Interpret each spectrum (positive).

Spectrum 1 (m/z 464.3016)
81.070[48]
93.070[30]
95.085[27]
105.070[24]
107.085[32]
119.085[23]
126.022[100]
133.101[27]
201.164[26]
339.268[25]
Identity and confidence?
Best ion formula, uncertain: C26H42NO6+. This scan alone may not settle the call. Confidence 0.86. Observed at 5.4 min.
Chance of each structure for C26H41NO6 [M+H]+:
  7-oxo-glycodeoxycholate, CC(CCC(=O)NCC(=O)O)C1CCC2C3C(=O)CC4CC(O)CCC4(C)C3CC(O)C12C (0.35)
  not listed (0.65)
Peaks:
  81.070: C6H9+
  93.070: C7H9+
  95.085: C7H11+
  105.070: C8H9+
  107.085: C8H11+
  119.085: C9H11+
  133.101: C10H13+
  201.164: C15H21+
  339.268: C24H35O+

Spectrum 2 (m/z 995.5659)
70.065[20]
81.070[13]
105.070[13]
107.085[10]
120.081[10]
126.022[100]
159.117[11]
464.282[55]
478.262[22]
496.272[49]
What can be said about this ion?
Low-mass fragments fit 159.117 C12H15+, 120.081 C8H10N+, 107.085 C8H11+, 105.070 C8H9+, 81.070 C6H9+, 70.065 C4H8N+. Commonly read as 70.065 (proline immonium), though other structures fit. Observed at 5.4 min.

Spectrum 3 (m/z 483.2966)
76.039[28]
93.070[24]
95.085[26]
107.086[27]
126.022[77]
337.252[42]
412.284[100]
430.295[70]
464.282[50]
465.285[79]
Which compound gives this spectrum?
Mass differences fit H2O to 465.285. Low-mass fragments fit 107.086 C8H11+, 95.085 C7H11+, 93.070 C7H9+, 76.039 C2H6NO2+. Observed at 5.7 min.

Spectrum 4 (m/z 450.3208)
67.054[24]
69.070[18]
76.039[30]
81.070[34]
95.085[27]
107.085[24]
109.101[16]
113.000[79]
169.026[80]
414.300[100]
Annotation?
[M+H]+ of C26H43NO5; probably glycodeoxycholic acid, CC(CCC(=O)NCC(=O)O)C1CCC2C3CCC4CC(O)CCC4(C)C3CC(O)C12C or a near isomer. Class: Steroids and steroid derivatives. Confidence 0.87. Observed at 6.2 min.
Chance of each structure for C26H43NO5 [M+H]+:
  glycodeoxycholic acid, CC(CCC(=O)NCC(=O)O)C1CCC2C3CCC4CC(O)CCC4(C)C3CC(O)C12C (0.22)
  Glycoursodeoxycholic acid, CC(CCC(=O)NCC(=O)O)C1CCC2C3C(O)CC4CC(O)CCC4(C)C3CCC12C (0.07)
  not listed (0.71)
Peaks:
  67.054: C5H7+
  69.070: C5H9+
  76.039: C2H6NO2+
  81.070: C6H9+
  95.085: C7H11+
  107.085: C8H11+
  109.101: C8H13+
  414.300: C26H40NO3+ loss of 2 H2O

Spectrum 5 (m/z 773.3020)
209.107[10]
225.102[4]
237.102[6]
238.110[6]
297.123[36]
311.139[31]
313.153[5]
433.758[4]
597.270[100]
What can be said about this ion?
Likely formula C40H44N4O12 ([M+H]+, ion C40H45N4O12+). Class: Tetrapyrroles and derivatives. Confidence 0.73. Observed at 6.4 min.
Chance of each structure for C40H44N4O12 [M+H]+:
  C=CC1=C(C)C(C=c2[nH]c(=Cc3[nH]c(C=C4NC(=O)C(C)=C4C=C)c(C)c3CCC(=O)OC3OC(C(=O)O)C(O)C(O)C3O)c(CCC(=O)OC)c2C)=NC1=O (in silico) (0.07)
  C=CC1=C(C)C(=Cc2[nH]c(C=c3[nH]c(=CC4=NC(=O)C(C)=C4C=C)c(C)c3CCC(=O)OC)c(CCC(=O)OC3OC(C(=O)O)C(O)C(O)C3O)c2C)NC1=O (in silico) (0.04)
  not listed (0.89)
Peaks:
  209.107: C14H13N2+
  225.102: C14H13N2O+
  237.102: C15H13N2O+
  297.123: C17H17N2O3+
  311.139: C18H19N2O3+
  313.153: C18H21N2O3+

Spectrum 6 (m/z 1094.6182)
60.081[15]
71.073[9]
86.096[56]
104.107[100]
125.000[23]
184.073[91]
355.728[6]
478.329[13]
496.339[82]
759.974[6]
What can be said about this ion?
Low-mass fragments fit 104.107 C5H14NO+, 86.096 C5H12N+, 60.081 C3H10N+. Commonly read as 104.107 (choline), though other structures fit. Observed at 7.6 min.

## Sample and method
Organism or sample type: Mus musculus
MS platform: Q Exactive
This injection: extract: 70% methanol; genotype: wild type; material: gallbladder
Study: BAAT knockout mouse metabolome
